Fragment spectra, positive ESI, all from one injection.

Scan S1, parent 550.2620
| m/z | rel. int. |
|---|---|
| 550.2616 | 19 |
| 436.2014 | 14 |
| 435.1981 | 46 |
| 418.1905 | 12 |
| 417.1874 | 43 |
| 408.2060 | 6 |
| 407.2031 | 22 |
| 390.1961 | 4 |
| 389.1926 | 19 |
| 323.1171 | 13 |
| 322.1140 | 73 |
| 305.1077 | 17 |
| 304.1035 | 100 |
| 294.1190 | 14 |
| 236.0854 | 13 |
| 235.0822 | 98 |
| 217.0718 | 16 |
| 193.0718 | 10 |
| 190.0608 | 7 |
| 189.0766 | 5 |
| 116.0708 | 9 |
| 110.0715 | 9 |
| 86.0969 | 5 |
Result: C24H36N7O8+; most likely C24H35N7O8 as [M+H]+. No structure assigned. Class: Polypeptides. RT 1.5 min.
Peaks:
- 86.0969 C5H12N+
- 110.0715 C5H8N3+
- 116.0708 C5H10NO2+
- 190.0608 C9H8N3O2+
- 193.0718 C8H9N4O2+
- 217.0718 C10H9N4O2+
- 322.1140 C13H16N5O5+
- 407.2031 C18H27N6O5+
- 417.1874 C19H25N6O5+
- 435.1981 C19H27N6O6+
- 550.2616 precursor

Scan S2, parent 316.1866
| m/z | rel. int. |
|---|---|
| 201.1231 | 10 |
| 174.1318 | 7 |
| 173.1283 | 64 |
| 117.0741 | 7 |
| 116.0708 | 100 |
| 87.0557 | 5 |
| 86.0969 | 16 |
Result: C14H26N3O5+; most likely C14H25N3O5 as [M+H]+. No structure assigned. Class: Carboxylic acids and derivatives. RT 1.5 min.
Peaks:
- 86.0969 C5H12N+
- 87.0557 C3H7N2O+
- 116.0708 C5H10NO2+
- 173.1283 C8H17N2O2+
- 201.1231 C9H17N2O3+
Structure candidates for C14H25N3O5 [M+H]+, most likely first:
- Ser-Ile-Pro, CCC(C)C(NC(=O)C(N)CO)C(=O)N1CCCC1C(=O)O, p=0.22
- Ser-Leu-Pro, CC(C)CC(NC(=O)C(N)CO)C(=O)N1CCCC1C(=O)O, p=0.17
- not listed, p=0.61

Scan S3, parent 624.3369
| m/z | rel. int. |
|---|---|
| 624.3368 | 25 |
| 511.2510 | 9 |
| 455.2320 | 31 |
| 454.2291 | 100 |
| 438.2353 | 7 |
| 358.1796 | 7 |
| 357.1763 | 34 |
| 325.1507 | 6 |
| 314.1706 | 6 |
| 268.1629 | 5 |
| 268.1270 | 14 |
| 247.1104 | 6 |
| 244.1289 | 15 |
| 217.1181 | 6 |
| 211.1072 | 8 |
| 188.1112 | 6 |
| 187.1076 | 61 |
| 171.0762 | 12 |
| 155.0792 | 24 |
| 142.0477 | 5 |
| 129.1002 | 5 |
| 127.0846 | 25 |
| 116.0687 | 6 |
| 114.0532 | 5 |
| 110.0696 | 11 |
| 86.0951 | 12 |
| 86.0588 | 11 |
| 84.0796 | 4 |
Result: Ion formula probably C28H46N7O9+. RT 1.5 min.
Peaks:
- 171.0762 C7H11N2O3+
- 187.1076 C8H15N2O3+
- 211.1072 C10H15N2O3+
- 217.1181 C9H17N2O4+
- 244.1289 C10H18N3O4+
- 314.1706 C14H24N3O5+
- 325.1507 C14H21N4O5+
- 357.1763 C15H25N4O6+
- 438.2353 C20H32N5O6+
- 454.2291 C20H32N5O7+
- 511.2510 C22H35N6O8+
- 624.3368 precursor

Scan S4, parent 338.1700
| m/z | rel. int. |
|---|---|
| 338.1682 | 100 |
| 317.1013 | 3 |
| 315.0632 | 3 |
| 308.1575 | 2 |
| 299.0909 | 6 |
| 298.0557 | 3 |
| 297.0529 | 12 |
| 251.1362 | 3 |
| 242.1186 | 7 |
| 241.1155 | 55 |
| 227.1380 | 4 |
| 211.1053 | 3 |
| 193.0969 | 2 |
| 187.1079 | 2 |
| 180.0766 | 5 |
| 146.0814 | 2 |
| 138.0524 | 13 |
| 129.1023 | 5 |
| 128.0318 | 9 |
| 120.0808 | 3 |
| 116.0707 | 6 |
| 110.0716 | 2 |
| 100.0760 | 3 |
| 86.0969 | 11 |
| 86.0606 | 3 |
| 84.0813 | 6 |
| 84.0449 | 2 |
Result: Tentatively Ser-Leu-Pro, CC(C)CC(NC(=O)C(N)CO)C(=O)N1CCCC1C(=O)O or a related isomer (C14H25N3O5, [M+Na]+). RT 1.5 min.
Peaks:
- 84.0449 C4H6NO+
- 84.0813 C5H10N+
- 86.0606 C4H8NO+
- 86.0969 C5H12N+
- 100.0760 C5H10NO+
- 110.0716 C5H8N3+
- 116.0707 C5H10NO2+
- 120.0808 C8H10N+
- 128.0318 C3H7NNaO3+
- 129.1023 C6H13N2O+
- 138.0524 C5H9NNaO2+
- 146.0814 C6H12NO3+
- 180.0766 C8H10N3O2+
- 187.1079 C8H15N2O3+
- 193.0969 C10H13N2O2+
- 211.1053 C8H16N2NaO3+
- 241.1155 C9H18N2NaO4+
- 251.1362 C11H20N2NaO3+
- 308.1575 C13H23N3NaO4+
- 338.1682 precursor
Structure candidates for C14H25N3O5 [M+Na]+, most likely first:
- Ser-Ile-Pro, CCC(C)C(NC(=O)C(N)CO)C(=O)N1CCCC1C(=O)O, p=0.09
- Ser-Leu-Pro, CC(C)CC(NC(=O)C(N)CO)C(=O)N1CCCC1C(=O)O, p=0.04
- not listed, p=0.87

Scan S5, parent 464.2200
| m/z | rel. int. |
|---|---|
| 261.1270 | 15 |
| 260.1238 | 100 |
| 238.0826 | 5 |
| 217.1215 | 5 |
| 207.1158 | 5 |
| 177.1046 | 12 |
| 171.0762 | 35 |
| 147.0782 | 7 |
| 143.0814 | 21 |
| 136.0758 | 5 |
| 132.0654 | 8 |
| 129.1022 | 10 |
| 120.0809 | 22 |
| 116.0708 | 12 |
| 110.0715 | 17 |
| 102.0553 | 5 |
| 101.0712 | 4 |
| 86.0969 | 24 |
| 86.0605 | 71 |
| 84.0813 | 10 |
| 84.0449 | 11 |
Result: Small ions: 171.0762 C7H11N2O3+, 143.0814 C6H11N2O2+, 136.0758 C8H10NO+, 132.0654 C5H10NO3+, 129.1022 C6H13N2O+, 120.0809 C8H10N+, 116.0708 C5H10NO2+, 110.0715 C5H8N3+, 86.0969 C5H12N+, 86.0605 C4H8NO+, 84.0813 C5H10N+, 84.0449 C4H6NO+. RT 1.6 min.

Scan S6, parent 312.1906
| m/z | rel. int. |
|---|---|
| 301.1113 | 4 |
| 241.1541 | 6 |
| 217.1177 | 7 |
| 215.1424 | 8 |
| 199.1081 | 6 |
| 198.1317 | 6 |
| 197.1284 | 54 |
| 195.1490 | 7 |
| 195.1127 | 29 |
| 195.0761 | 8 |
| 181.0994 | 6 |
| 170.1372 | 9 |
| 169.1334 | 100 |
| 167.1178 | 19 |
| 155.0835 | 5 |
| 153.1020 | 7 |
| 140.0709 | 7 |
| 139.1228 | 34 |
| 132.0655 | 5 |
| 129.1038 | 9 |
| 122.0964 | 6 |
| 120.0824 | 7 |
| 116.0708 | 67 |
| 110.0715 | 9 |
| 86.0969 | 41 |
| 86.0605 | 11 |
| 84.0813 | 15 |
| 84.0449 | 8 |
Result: Ion formula probably C15H26N3O4+. RT 1.6 min.
Peaks:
- 84.0449 C4H6NO+
- 84.0813 C5H10N+
- 86.0605 C4H8NO+
- 86.0969 C5H12N+
- 110.0715 C5H8N3+
- 116.0708 C5H10NO2+
- 122.0964 C8H12N+
- 132.0655 C5H10NO3+
- 139.1228 C8H15N2+
- 140.0709 C7H10NO2+
- 153.1020 C8H13N2O+
- 167.1178 C9H15N2O+
- 169.1334 C9H17N2O+
- 195.0761 C9H11N2O3+
- 195.1127 C10H15N2O2+
- 195.1490 C11H19N2O+
- 197.1284 C10H17N2O2+
- 199.1081 C9H15N2O3+
- 217.1177 C9H17N2O4+
- 241.1541 C12H21N2O3+

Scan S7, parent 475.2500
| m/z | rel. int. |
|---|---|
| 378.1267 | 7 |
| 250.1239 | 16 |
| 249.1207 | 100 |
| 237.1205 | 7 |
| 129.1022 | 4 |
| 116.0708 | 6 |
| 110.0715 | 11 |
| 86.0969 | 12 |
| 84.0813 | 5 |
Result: Small ions: 116.0708 C5H10NO2+, 110.0715 C5H8N3+, 86.0969 C5H12N+. RT 1.6 min.

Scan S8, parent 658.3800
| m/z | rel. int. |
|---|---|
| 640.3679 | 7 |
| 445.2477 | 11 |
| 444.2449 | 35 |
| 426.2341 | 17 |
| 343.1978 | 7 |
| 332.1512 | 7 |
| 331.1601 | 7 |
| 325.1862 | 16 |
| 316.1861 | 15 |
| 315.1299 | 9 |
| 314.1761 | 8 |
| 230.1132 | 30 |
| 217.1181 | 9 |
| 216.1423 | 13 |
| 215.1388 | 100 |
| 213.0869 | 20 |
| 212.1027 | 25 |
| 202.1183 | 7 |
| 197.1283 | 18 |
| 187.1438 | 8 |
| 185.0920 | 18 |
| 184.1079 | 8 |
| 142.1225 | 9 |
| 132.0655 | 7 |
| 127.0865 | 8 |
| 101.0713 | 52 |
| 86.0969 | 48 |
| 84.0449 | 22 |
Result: Small ions: 142.1225 C8H16NO+, 132.0655 C5H10NO3+, 127.0865 C6H11N2O+, 101.0713 C4H9N2O+, 86.0969 C5H12N+, 84.0449 C4H6NO+. Ranked ion formulas (unconfirmed): C34H52N5O8+ 0.23. RT 1.6 min.

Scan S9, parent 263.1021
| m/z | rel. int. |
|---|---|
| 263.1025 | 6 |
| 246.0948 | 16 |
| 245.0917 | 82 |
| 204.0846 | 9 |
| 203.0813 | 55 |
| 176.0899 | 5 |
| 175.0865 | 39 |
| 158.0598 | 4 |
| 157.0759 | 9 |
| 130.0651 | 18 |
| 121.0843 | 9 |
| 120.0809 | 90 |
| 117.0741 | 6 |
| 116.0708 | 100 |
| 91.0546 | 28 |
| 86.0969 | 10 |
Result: Tentatively O=C(O)CC1NC(=O)C(Cc2ccccc2)NC1=O or a related isomer (C13H14N2O4, [M+H]+). RT 1.6 min.
Peaks:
- 91.0546 C7H7+
- 116.0708 C5H10NO2+
- 120.0809 C8H10N+
- 130.0651 C9H8N+
- 157.0759 C10H9N2+
- 158.0598 C10H8NO+
- 175.0865 C10H11N2O+
- 203.0813 C11H11N2O2+
- 245.0917 C13H13N2O3+
- 263.1025 precursor
Structure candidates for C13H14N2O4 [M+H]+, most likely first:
- O=C(O)CC1NC(=O)C(Cc2ccccc2)NC1=O, p=0.65
- 6-amino-3-benzyl-1,4-oxazocane-2,5,8-trione, NC1CC(=O)OC(=O)C(Cc2ccccc2)NC1=O, p=0.06
- not listed, p=0.29

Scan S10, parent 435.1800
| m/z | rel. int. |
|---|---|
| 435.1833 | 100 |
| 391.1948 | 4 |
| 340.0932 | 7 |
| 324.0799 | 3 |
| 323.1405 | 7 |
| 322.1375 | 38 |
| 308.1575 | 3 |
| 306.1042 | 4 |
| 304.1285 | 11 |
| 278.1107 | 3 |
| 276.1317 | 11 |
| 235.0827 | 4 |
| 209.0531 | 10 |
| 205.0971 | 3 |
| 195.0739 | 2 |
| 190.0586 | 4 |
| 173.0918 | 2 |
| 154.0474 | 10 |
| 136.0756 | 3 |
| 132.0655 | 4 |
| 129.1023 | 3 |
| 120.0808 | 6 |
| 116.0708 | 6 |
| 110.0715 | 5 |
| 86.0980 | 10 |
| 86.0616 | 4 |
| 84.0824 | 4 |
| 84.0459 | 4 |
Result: Small ions: 173.0918 C7H13N2O3+, 136.0756 C8H10NO+, 132.0655 C5H10NO3+, 129.1023 C6H13N2O+, 120.0808 C8H10N+, 116.0708 C5H10NO2+, 110.0715 C5H8N3+. RT 1.6 min.

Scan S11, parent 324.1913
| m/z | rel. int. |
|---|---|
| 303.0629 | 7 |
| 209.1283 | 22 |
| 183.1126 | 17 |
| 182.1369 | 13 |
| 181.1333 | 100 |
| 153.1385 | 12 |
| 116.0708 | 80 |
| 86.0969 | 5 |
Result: C16H26N3O4+; most likely C16H25N3O4 as [M+H]+. No structure assigned. Class: Carboxylic acids and derivatives. RT 1.6 min.
Peaks:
- 86.0969 C5H12N+
- 116.0708 C5H10NO2+
- 153.1385 C9H17N2+
- 181.1333 C10H17N2O+
- 183.1126 C9H15N2O2+
- 209.1283 C11H17N2O2+

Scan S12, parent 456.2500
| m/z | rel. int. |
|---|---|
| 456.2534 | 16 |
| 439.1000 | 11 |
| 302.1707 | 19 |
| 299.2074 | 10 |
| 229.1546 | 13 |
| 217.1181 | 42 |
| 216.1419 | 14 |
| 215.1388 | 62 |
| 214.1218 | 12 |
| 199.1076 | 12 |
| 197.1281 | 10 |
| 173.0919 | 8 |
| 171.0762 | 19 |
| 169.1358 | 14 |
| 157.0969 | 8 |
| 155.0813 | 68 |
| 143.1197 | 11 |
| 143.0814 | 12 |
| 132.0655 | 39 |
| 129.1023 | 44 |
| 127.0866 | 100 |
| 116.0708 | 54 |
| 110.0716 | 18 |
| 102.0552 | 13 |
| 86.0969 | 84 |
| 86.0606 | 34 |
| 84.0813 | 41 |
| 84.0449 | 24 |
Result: Small ions: 173.0919 C7H13N2O3+, 171.0762 C7H11N2O3+, 157.0969 C7H13N2O2+, 155.0813 C7H11N2O2+, 143.0814 C6H11N2O2+, 132.0655 C5H10NO3+, 129.1023 C6H13N2O+, 127.0866 C6H11N2O+, 116.0708 C5H10NO2+, 110.0716 C5H8N3+, 102.0552 C4H8NO2+, 86.0969 C5H12N+, 86.0606 C4H8NO+, 84.0813 C5H10N+, 84.0449 C4H6NO+. Ranked ion formulas (unconfirmed): C25H34N3O5+ 0.11. RT 1.6 min.

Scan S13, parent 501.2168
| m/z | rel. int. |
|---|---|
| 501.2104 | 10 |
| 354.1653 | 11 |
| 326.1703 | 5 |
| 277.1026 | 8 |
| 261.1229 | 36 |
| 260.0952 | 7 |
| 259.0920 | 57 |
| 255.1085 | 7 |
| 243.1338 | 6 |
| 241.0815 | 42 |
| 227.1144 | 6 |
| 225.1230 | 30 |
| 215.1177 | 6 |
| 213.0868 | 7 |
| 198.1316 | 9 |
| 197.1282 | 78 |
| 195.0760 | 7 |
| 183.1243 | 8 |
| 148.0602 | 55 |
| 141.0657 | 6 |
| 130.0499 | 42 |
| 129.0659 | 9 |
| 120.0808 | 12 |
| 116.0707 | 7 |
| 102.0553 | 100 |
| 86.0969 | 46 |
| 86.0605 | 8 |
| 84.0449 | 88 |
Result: C21H33N4O10+; most likely C21H32N4O10 as [M+H]+. No structure assigned. RT 1.6 min.
Peaks:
- 84.0449 C4H6NO+
- 86.0605 C4H8NO+
- 86.0969 C5H12N+
- 102.0553 C4H8NO2+
- 116.0707 C5H10NO2+
- 120.0808 C8H10N+
- 129.0659 C5H9N2O2+
- 130.0499 C5H8NO3+
- 141.0657 C6H9N2O2+
- 148.0602 C5H10NO4+
- 183.1243 C8H15N4O+
- 195.0760 C9H11N2O3+
- 197.1282 C10H17N2O2+
- 213.0868 C9H13N2O4+
- 215.1177 C13H15N2O+
- 225.1230 C11H17N2O3+
- 227.1144 C9H15N4O3+
- 241.0815 C10H13N2O5+
- 243.1338 C11H19N2O4+
- 259.0920 C10H15N2O6+
- 261.1229 C14H17N2O3+
- 277.1026 C10H17N2O7+
- 326.1703 C15H24N3O5+
- 354.1653 C16H24N3O6+
Structure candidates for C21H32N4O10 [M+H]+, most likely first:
- CC(C)CC(NC(=O)C1CCC(=O)N1)C(=O)NC(CCC(=O)O)C(=O)NC(CCC(=O)O)C(=O)O (in silico), p=0.13
- CCC(C)C(NC(=O)C1CCC(=O)N1)C(=O)NC(CCC(=O)O)C(=O)NC(CCC(=O)O)C(=O)O (in silico), p=0.05
- not listed, p=0.82

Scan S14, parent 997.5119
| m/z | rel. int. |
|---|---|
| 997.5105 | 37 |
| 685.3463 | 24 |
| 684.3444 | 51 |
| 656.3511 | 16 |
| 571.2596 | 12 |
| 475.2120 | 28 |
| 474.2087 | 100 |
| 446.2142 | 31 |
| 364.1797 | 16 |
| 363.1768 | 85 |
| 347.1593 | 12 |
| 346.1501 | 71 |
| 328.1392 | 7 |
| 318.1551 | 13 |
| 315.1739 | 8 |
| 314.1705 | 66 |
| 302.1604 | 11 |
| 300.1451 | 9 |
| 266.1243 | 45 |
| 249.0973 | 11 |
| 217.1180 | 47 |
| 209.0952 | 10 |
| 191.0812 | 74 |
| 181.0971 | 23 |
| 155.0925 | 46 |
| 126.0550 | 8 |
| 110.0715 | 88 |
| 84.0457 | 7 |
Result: Ion formula probably C46H69N12O13+. RT 1.7 min.
Peaks:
- 110.0715 C5H8N3+
- 126.0550 C6H8NO2+
- 155.0925 C6H11N4O+
- 181.0971 C9H13N2O2+
- 191.0812 C10H11N2O2+
- 217.1180 C9H17N2O4+
- 314.1705 C14H24N3O5+
- 347.1593 C18H23N2O5+
- 997.5105 precursor

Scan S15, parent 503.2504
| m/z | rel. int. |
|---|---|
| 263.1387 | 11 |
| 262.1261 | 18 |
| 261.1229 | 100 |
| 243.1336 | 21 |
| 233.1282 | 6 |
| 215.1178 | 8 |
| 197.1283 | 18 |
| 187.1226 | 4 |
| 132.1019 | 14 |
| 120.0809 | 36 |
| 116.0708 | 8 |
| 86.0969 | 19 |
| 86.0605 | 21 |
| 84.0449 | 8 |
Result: Small ions: 132.1019 C6H14NO2+, 120.0809 C8H10N+, 116.0708 C5H10NO2+, 86.0969 C5H12N+, 86.0605 C4H8NO+, 84.0449 C4H6NO+. RT 1.7 min.

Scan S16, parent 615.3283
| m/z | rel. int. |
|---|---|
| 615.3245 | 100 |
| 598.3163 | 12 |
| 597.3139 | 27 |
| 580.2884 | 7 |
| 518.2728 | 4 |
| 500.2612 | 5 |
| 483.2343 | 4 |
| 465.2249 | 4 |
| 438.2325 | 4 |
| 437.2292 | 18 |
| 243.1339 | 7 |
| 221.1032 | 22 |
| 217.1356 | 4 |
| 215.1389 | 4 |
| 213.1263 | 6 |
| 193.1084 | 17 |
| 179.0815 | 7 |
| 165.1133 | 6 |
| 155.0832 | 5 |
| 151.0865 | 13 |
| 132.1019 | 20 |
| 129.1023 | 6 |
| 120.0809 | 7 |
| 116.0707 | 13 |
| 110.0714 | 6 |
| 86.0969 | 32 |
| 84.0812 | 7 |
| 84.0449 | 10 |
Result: Small ions: 165.1133 C8H13N4+, 151.0865 C8H11N2O+, 132.1019 C6H14NO2+, 129.1023 C6H13N2O+, 120.0809 C8H10N+, 116.0707 C5H10NO2+, 110.0714 C5H8N3+, 86.0969 C5H12N+, 84.0812 C5H10N+, 84.0449 C4H6NO+. RT 1.7 min.

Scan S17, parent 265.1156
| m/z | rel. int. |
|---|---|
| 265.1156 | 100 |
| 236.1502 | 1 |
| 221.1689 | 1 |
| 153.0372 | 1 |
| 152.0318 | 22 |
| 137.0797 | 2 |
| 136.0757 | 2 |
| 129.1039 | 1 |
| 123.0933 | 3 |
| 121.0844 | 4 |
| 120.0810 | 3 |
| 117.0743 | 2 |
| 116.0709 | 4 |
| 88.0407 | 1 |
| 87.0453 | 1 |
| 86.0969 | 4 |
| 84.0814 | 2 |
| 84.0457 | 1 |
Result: Ion formula probably C11H18N2NaO4+. Class: Carboxylic acids and derivatives. RT 1.7 min.
Peaks:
- 84.0814 C5H10N+
- 86.0969 C5H12N+
- 116.0709 C5H10NO2+
- 120.0810 C8H10N+
- 136.0757 C8H10NO+
- 152.0318 C5H7NNaO3+
- 265.1156 precursor

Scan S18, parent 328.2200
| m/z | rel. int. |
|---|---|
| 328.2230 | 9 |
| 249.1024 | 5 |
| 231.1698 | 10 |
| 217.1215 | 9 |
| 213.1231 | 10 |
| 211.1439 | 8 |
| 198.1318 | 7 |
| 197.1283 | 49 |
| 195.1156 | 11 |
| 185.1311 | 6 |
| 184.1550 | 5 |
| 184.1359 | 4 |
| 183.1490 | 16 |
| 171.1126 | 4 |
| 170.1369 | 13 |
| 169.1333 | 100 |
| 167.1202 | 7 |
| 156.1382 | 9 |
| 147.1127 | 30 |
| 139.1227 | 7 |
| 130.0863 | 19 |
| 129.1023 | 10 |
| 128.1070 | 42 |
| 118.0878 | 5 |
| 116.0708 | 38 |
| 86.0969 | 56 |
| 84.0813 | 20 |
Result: Small ions: 156.1382 C9H18NO+, 147.1127 C6H15N2O2+, 130.0863 C6H12NO2+, 129.1023 C6H13N2O+, 128.1070 C7H14NO+, 116.0708 C5H10NO2+, 86.0969 C5H12N+, 84.0813 C5H10N+. RT 1.7 min.

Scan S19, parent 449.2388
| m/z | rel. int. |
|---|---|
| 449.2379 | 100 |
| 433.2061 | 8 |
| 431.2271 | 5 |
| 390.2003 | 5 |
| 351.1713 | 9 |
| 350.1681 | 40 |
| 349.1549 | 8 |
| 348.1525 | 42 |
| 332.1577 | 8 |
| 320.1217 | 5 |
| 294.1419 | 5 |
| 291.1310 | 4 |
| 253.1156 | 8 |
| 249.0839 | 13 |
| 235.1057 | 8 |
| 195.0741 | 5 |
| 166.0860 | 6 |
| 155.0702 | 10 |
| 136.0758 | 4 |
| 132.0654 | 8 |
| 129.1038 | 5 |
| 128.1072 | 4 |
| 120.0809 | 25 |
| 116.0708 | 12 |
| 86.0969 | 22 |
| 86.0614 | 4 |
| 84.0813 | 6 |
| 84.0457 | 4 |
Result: Small ions: 155.0702 C8H11O3+, 136.0758 C8H10NO+, 132.0654 C5H10NO3+, 128.1072 C7H14NO+, 120.0809 C8H10N+, 116.0708 C5H10NO2+, 86.0969 C5H12N+, 84.0813 C5H10N+. RT 1.8 min.

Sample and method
Organism or sample type: Rothia sp.
Acquired on: Q-Exactive
Preparation in this study: Methanol extracts of Rothia isolates analysed by non-targeted LC-MS/MS on a Q-Exactive.
This injection: strain: isolate 4; extract: methanol
Dataset: Rothia Isolates
